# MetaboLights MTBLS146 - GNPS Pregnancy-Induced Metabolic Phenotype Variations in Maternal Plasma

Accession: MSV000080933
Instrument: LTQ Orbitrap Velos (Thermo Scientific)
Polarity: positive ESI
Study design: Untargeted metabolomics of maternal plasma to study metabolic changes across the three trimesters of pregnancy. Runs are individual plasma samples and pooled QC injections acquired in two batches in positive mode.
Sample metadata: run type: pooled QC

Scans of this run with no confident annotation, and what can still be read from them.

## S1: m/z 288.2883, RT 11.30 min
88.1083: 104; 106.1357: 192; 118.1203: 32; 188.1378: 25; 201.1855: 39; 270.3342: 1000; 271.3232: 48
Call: Tentative composition C17H38NO2+. A better scan would help confirm this. Much of the strong signal is not assigned to this ion.

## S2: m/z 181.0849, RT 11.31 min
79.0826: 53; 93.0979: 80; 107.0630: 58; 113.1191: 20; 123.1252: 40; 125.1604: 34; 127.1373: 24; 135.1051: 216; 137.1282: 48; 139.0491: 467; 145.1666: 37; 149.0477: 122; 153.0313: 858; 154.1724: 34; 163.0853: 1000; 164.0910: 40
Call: Tentative composition C10H13O3+. A better scan would help confirm this. Much of the strong signal is not assigned to this ion.

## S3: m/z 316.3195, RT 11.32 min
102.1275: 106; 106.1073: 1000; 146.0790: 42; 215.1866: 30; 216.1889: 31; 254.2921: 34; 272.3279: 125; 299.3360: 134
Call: Tentative composition C19H42NO2+. A better scan would help confirm this.

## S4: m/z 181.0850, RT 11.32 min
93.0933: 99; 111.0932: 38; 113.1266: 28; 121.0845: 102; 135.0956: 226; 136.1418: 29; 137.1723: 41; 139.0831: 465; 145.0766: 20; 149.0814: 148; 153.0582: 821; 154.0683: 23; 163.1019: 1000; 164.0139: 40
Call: Tentative composition C10H13O3+. A better scan would help confirm this. Much of the strong signal is not assigned to this ion.

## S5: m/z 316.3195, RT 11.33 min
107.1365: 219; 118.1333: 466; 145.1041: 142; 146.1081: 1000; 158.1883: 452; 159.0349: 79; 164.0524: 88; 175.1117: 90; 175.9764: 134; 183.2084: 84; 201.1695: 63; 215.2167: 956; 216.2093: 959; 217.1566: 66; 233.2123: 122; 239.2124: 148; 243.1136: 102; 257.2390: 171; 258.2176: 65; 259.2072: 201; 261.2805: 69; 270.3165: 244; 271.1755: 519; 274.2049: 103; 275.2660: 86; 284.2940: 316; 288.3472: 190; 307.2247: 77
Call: Tentative composition C19H42NO2+. A better scan would help confirm this. Much of the strong signal is not assigned to this ion.

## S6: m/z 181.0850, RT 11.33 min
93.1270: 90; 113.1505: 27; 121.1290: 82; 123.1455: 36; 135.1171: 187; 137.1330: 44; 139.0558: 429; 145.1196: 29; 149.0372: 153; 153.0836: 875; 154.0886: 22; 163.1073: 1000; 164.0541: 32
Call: Tentative composition C10H13O3+. A better scan would help confirm this. Much of the strong signal is not assigned to this ion.

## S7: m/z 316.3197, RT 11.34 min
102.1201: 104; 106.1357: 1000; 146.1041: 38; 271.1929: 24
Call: Tentative composition C19H42NO2+. A better scan would help confirm this. Much of the strong signal is not assigned to this ion.

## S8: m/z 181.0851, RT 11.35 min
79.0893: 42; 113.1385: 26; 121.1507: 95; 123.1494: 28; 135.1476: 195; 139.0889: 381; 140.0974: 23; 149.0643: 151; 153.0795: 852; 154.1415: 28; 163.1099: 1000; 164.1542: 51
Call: Tentative composition C10H13O3+. A better scan would help confirm this. Much of the strong signal is not assigned to this ion.

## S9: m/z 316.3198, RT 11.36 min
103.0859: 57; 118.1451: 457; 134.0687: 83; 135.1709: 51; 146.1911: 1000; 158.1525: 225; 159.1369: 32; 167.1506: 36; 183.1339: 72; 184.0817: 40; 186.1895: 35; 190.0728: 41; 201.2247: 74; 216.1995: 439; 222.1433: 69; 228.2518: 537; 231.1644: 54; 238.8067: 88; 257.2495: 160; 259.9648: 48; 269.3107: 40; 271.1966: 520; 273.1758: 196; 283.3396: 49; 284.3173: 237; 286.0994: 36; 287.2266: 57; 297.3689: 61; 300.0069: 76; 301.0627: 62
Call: Tentative composition C19H42NO2+. A better scan would help confirm this. Much of the strong signal is not assigned to this ion.

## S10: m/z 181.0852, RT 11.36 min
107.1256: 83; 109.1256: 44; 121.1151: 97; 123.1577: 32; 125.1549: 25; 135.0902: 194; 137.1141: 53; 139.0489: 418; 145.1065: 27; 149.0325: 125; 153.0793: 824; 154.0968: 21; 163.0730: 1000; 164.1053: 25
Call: Tentative composition C10H13O3+. A better scan would help confirm this. Much of the strong signal is not assigned to this ion.

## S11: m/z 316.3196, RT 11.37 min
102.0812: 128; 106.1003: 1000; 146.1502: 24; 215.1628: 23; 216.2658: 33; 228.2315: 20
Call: Tentative composition C19H42NO2+. A better scan would help confirm this. Much of the strong signal is not assigned to this ion.

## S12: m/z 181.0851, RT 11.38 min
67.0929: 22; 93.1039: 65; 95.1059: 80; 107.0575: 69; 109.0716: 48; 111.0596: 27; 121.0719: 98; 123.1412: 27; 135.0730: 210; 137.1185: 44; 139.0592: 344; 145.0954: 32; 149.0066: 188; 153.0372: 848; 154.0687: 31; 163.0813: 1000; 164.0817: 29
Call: Tentative composition C10H13O3+. A better scan would help confirm this. Much of the strong signal is not assigned to this ion.

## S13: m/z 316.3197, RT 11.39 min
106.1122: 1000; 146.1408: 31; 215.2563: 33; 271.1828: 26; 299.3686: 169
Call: Tentative composition C19H42NO2+. A better scan would help confirm this. Much of the strong signal is not assigned to this ion.

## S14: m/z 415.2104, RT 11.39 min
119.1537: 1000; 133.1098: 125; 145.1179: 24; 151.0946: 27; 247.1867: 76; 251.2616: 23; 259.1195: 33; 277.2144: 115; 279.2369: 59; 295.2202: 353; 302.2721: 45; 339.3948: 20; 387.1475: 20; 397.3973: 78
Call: Tentative composition C22H32NaO6+. A better scan would help confirm this. Much of the strong signal is not assigned to this ion.

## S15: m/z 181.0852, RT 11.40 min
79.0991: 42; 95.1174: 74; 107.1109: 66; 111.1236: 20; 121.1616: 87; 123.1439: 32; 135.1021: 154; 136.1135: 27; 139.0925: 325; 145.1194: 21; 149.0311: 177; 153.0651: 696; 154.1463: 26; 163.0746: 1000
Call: Tentative composition C10H13O3+. A better scan would help confirm this. Much of the strong signal is not assigned to this ion.
